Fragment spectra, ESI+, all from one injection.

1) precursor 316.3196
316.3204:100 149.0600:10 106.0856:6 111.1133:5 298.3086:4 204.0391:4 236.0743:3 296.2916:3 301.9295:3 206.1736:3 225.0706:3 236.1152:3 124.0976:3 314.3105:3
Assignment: Ion formula probably C19H42NO2+. A better scan would help confirm this. Retention time: 6.6 min.

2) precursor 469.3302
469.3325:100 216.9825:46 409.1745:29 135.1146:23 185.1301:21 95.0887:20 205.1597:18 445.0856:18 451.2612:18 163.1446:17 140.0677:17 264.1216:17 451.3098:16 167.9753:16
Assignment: Ion formula probably C30H45O4+. A better scan would help confirm this. Some main peaks are unassigned, so the spectrum may be mixed. Retention time: 6.3 min.

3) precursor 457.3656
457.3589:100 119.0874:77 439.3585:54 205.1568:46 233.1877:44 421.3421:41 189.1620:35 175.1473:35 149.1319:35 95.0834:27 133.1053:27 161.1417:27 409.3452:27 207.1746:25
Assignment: No annotation. Retention time: 6.2 min.

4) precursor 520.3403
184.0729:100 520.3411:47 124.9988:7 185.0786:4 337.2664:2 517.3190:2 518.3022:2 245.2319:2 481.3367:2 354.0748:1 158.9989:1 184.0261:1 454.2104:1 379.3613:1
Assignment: C26H51NO7P+; most likely C26H50NO7P as [M+H]+. No structure assigned. Likely class: Glycerophospholipids. Retention time: 6.8 min.
Assigned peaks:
  520.3411 precursor
  184.0729 C5H15NO4P+
  124.9988 C2H6O4P+

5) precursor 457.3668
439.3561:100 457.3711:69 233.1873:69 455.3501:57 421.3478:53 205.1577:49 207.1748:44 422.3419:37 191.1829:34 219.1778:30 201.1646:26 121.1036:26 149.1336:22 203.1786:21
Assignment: Composition C30H49O3+; not identified further. Retention time: 6.2 min.

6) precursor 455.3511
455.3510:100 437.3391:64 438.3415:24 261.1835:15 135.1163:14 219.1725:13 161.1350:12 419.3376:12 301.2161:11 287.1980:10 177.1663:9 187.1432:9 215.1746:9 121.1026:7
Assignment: Composition C30H47O3+; not identified further. Retention time: 6.8 min.

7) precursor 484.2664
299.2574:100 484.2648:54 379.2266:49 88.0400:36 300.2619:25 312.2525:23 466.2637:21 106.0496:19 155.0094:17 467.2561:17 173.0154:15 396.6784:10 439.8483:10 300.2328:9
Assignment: Probably LPS 15:0, C21H42NO9P, as [M+H]+. A better scan would help confirm this. Retention time: 6.5 min.
Assigned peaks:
  484.2648 precursor
  379.2266 C18H36O6P+
  312.2525 C18H34NO3+
  300.2328 C20H30NO+
  299.2574 C18H35O3+
  155.0094 C3H8O5P+
  106.0496 C3H8NO3+
  88.0400 C3H6NO2+

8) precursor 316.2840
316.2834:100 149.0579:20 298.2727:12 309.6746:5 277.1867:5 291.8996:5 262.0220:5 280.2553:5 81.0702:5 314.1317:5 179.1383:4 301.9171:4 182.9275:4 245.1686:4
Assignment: Composition C18H38NO3+; not identified further. A better scan would help confirm this. Retention time: 6.1 min.

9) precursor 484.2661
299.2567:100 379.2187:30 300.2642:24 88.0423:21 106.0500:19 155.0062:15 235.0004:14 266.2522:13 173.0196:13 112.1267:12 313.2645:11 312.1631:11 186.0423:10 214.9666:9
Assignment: Probably LPS 15:0, C21H42NO9P, as [M+H]+. Retention time: 6.6 min.
Assigned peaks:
  299.2567 C18H35O3+
  235.0004 C7H8O7P+
  106.0500 C3H8NO3+

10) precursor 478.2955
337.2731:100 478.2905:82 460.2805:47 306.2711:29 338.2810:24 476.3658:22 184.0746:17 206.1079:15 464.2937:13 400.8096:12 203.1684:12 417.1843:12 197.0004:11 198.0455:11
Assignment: Ion formula probably C23H45NO7P+. Retention time: 6.9 min.
Assigned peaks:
  478.2905 precursor
  460.2805 C23H43NO6P+ (loss of H2O)
  338.2810 C17H41NO3P+
  337.2731 C21H37O3+
  203.1684 C14H21N+•
  197.0004 C8H6O4P+

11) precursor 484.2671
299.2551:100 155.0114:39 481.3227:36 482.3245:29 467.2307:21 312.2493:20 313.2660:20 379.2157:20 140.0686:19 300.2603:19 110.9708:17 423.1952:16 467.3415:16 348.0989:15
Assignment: Ion formula probably C21H43NO9P+. A better scan would help confirm this. Retention time: 6.7 min.

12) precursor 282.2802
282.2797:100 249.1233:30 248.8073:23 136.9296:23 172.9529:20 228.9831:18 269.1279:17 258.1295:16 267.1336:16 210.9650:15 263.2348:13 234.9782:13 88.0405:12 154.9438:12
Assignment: Ion formula probably C18H36NO+. A better scan would help confirm this. Some main peaks are unassigned, so the spectrum may be mixed. Retention time: 6.7 min.

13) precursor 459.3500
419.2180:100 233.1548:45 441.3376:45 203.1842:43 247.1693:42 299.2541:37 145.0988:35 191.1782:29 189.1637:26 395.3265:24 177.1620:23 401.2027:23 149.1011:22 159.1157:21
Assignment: Ion formula probably C29H47O4+. Some main peaks are unassigned, so the spectrum may be mixed. Retention time: 6.7 min.

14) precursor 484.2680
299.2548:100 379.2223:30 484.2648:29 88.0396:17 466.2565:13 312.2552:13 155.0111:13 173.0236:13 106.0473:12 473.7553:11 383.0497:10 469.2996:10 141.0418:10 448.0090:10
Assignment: Ion formula probably C21H43NO9P+. Retention time: 6.6 min.

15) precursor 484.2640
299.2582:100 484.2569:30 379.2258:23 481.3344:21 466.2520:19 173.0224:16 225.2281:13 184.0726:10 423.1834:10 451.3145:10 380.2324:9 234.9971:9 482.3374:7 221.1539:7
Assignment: Ion formula probably C21H43NO9P+. A better scan would help confirm this. Retention time: 6.7 min.
Assigned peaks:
  379.2258 C18H36O6P+
  299.2582 C18H35O3+
  221.1539 C14H21O2+
  184.0726 C5H15NO4P+

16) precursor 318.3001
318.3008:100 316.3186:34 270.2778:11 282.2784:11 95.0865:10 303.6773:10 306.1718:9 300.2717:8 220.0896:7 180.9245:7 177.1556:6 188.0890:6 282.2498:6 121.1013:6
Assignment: Ion formula probably C18H40NO3+. Retention time: 6.4 min.

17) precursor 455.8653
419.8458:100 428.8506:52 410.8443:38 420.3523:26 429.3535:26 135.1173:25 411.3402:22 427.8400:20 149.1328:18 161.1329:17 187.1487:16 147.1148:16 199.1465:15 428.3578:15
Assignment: Precursor loses 2 H2O to 419.8458, CH3NO to 410.8443. Fragments with one fitting formula: 161.1329 C12H17+, 149.1328 C11H17+, 135.1173 C10H15+. Retention time: 6.0 min.

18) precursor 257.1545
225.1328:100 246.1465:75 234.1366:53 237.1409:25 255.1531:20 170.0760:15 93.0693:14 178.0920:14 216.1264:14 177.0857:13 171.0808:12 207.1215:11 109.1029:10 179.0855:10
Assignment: Unknown. Retention time: 6.4 min.

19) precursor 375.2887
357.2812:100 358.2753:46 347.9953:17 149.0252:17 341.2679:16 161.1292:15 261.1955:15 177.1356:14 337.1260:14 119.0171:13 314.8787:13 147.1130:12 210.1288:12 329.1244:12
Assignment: Ion formula probably C24H39O3+. Some main peaks are unassigned, so the spectrum may be mixed. Retention time: 6.3 min.

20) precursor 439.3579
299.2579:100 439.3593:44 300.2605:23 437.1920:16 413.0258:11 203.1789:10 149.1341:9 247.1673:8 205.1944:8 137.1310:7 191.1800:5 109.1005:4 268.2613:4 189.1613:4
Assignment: Composition C30H47O2+; not identified further. A better scan would help confirm this. Some main peaks are unassigned, so the spectrum may be mixed. Retention time: 6.6 min.

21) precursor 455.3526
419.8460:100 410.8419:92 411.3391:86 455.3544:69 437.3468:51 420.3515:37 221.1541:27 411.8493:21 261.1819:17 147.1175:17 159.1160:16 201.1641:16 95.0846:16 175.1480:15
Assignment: Composition C30H47O3+; not identified further. A better scan would help confirm this. Some main peaks are unassigned, so the spectrum may be mixed. Retention time: 6.2 min.

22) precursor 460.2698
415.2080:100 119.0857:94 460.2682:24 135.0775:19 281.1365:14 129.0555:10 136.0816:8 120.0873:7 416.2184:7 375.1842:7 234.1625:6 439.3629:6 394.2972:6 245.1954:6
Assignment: Ion formula probably C26H38NO6+. A better scan would help confirm this. Retention time: 6.1 min.

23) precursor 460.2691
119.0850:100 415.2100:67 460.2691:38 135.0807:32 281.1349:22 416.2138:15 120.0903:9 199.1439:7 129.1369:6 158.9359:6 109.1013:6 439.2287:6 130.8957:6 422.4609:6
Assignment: Ion formula probably C26H38NO6+. A better scan would help confirm this. Retention time: 6.1 min.
Assigned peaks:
  460.2691 precursor
  415.2100 C24H31O6+ (loss of C2H7N)
  135.0807 C9H11O+
  119.0850 C9H11+
  109.1013 C8H13+

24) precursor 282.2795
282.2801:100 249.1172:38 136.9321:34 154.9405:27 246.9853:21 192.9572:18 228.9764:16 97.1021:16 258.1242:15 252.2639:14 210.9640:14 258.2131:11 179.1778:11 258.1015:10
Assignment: Ion formula probably C18H36NO+. Some main peaks are unassigned, so the spectrum may be mixed. Retention time: 6.6 min.

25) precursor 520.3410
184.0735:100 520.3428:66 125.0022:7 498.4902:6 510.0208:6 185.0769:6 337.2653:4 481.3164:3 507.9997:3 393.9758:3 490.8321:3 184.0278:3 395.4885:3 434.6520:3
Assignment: A weak lead: LPC 18:2, C26H50NO7P, [M+H]+. Retention time: 6.9 min.
Assigned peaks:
  520.3428 precursor
  184.0735 C5H15NO4P+

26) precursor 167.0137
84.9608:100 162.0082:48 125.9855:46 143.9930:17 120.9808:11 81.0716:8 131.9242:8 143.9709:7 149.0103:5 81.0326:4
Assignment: Reads as inorganic or metal-containing ion. Retention time: 6.9 min.

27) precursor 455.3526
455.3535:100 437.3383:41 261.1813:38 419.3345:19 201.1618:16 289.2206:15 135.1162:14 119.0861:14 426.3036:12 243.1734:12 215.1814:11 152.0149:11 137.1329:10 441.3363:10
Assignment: Composition C30H47O3+; not identified further. Retention time: 6.8 min.

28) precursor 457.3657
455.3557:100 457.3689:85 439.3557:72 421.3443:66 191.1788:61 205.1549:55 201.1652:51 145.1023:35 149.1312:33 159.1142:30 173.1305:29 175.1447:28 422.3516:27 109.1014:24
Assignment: Ion formula probably C30H49O3+. Retention time: 6.2 min.

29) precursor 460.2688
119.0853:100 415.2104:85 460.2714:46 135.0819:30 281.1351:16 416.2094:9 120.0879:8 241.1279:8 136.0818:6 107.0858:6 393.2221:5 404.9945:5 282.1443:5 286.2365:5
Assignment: Ion formula probably C26H38NO6+. A better scan would help confirm this. Retention time: 6.1 min.
Assigned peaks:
  460.2714 precursor
  416.2094 C23H30NO6+ (loss of C3H8)
  415.2104 C24H31O6+ (loss of C2H7N)
  286.2365 C16H32NO3+
  135.0819 C9H11O+
  119.0853 C9H11+
  107.0858 C8H11+

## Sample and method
Organism: Mus musculus
MS platform: maXis
Sample metadata: material: feces
Title: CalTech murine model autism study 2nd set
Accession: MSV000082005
